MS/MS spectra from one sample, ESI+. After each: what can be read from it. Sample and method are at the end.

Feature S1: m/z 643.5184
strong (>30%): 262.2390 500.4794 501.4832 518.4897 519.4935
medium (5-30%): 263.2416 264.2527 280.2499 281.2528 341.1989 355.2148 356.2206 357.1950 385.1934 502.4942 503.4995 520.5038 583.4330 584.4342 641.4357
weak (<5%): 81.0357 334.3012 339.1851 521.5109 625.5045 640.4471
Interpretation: Best ion formula, uncertain: C36H72N2O5P+. This ion alone may not settle the call. Retention time: 9.5 min.

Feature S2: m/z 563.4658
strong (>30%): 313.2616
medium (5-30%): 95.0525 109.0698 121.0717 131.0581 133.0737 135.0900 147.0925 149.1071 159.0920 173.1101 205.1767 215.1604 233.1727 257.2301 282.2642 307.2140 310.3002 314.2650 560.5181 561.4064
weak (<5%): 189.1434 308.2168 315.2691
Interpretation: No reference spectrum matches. No formula scored well. Small ions: 159.0920 C10H11N2+, 149.1071 C9H13N2+. Retention time: 9.6 min.

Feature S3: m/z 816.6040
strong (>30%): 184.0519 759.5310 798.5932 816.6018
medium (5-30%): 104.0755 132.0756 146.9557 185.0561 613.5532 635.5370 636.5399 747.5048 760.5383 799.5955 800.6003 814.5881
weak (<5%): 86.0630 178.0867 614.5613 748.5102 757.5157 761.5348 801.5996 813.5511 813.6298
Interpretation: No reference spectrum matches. No formula scored well. Neutral losses: H2O to 798.5932, C4H8 to 760.5383. Retention time: 9.6 min.

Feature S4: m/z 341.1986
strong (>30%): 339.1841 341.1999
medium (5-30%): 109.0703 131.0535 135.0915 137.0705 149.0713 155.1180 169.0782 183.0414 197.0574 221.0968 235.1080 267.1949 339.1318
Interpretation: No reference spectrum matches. No formula scored well. Small ions: 155.1180 C8H15N2O+, 135.0915 C8H11N2+. Retention time: 9.8 min.

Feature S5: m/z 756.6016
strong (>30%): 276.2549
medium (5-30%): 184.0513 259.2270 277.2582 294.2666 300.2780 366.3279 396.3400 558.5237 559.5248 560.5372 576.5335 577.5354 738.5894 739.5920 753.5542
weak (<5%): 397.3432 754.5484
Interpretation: Best ion formula, uncertain: C43H82NO9+. A better scan would help confirm this. Retention time: 9.9 min.

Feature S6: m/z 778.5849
strong (>30%): 184.0514 [C12H8O2+•] 775.5458 778.5848 [C43H81NNaO9+ (precursor)]
medium (5-30%): 101.0390 [C8H5+] 119.0568 149.1086 161.1085 163.0505 175.1233 193.0630 195.0781 197.0578 203.1598 209.0955 [C15H13O+] 210.1688 262.2390 321.3062 323.1400 349.2580 [C18H37O6+] 350.2908 [C18H40NO5+] 353.2907 355.0519 381.3429 383.3643 414.2935 415.3028 [C21H44NaO6+] 437.1796 555.2249 601.5110 639.5348 [C42H71O4+] 640.5378 717.5089 774.6046 776.5420 776.5969 776.6525
Interpretation: Best ion formula, uncertain: C43H81NNaO9+. This ion alone may not settle the call. Confidence 0.70. Retention time: 9.9 min.

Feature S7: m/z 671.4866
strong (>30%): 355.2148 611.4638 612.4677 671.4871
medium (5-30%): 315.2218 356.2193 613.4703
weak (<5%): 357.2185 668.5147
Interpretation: Best ion formula, uncertain: C39H68NaO7+. Retention time: 10.0 min.

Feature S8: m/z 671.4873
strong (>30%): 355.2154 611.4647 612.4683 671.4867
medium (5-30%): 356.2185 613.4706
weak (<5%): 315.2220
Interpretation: Best ion formula, uncertain: C39H68NaO7+. Retention time: 10.0 min.

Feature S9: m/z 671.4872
strong (>30%): 355.2155 611.4645 [C37H64NaO5+] 612.4702 671.4868 [C39H68NaO7+ (precursor)]
medium (5-30%): 356.2195 422.3002 613.4833 [C39H65O5+]
weak (<5%): 315.2212 668.5831 669.5024
Interpretation: Tentatively Uvaricin, CCCCCCCCCCC(OC(C)=O)C1CCC(C2CCC(C(O)CCCCCCCCCCCCC3=CC(C)OC3=O)O2)O1 or a related isomer (C39H68O7, [M+Na]+). Confidence 0.64. Retention time: 10.0 min.
Ranked candidates for C39H68O7 [M+Na]+: Uvaricin, CCCCCCCCCCC(OC(C)=O)C1CCC(C2CCC(C(O)CCCCCCCCCCCCC3=CC(C)OC3=O)O2)O1 (0.64); not listed (0.36)

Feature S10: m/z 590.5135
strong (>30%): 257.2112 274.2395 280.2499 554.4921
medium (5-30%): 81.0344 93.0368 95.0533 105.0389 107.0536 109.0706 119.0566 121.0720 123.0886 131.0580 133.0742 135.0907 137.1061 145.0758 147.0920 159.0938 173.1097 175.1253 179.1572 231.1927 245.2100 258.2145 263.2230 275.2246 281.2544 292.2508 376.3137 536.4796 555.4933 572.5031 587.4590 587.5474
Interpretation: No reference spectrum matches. No formula scored well. Neutral losses: H2O to 572.5031, 2 H2O to 554.4921, 3 H2O to 536.4796. Small ions: 147.0920 C9H11N2+, 145.0758 C9H9N2+. Retention time: 10.0 min.

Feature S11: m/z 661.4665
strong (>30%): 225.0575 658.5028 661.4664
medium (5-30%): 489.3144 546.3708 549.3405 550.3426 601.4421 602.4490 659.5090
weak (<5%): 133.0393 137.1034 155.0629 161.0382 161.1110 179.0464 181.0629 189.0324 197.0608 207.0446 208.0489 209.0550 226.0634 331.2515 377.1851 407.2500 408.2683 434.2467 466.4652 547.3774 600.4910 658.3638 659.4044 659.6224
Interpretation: Best ion formula, uncertain: C37H66NaO8+. Retention time: 10.2 min.

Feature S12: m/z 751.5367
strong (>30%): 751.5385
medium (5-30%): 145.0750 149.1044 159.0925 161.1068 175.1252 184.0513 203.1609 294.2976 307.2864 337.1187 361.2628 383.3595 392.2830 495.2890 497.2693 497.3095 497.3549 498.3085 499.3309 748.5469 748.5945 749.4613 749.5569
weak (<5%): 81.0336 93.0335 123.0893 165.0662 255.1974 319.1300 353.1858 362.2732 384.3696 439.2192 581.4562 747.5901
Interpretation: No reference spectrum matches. No formula scored well. Small ions: 161.1068 C10H13N2+, 93.0335 C6H5O+, 81.0336 C5H5O+. Retention time: 10.4 min.

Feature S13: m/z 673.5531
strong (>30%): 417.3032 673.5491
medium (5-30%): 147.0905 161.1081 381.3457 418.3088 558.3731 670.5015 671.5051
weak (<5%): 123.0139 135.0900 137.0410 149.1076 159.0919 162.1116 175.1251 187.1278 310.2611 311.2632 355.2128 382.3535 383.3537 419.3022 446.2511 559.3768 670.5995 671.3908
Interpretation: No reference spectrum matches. No formula scored well. Small ions: 159.0919 C10H11N2+, 149.1076 C9H13N2+. Retention time: 10.4 min.

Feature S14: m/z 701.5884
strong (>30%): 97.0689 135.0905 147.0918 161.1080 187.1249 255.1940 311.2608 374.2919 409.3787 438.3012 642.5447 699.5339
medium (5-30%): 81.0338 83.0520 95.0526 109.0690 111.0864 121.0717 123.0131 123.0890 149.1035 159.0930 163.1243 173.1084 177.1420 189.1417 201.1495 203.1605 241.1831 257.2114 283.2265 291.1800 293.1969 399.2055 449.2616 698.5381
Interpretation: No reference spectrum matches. No formula scored well. Small ions: 147.0918 C9H11N2+, 81.0338 C5H5O+. Retention time: 10.4 min.

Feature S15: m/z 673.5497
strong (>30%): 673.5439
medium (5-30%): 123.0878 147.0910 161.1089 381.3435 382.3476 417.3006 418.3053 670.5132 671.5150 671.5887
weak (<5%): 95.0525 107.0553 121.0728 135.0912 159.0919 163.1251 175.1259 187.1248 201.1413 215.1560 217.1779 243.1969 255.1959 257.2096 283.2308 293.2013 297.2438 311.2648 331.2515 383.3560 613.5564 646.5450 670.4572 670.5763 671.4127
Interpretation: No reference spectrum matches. No formula scored well. Small ions: 159.0919 C10H11N2+, 135.0912 C8H11N2+. Commonly read as 159.0919 (tryptophan immonium), though other structures fit. Retention time: 10.5 min.

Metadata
Species: Sarcophyton glaucum
Acquired on: maXis
Sample: method: C18 reverse phase, ESI positive, maXis; material: soft coral tissue, dried; latitude and longitude as deposited: 7.54 N, 134.47 E; genotype: clade F; extract: dichloromethane-methanol (1:1)
Dataset: Sarcophyton coral samples from Palau
Repository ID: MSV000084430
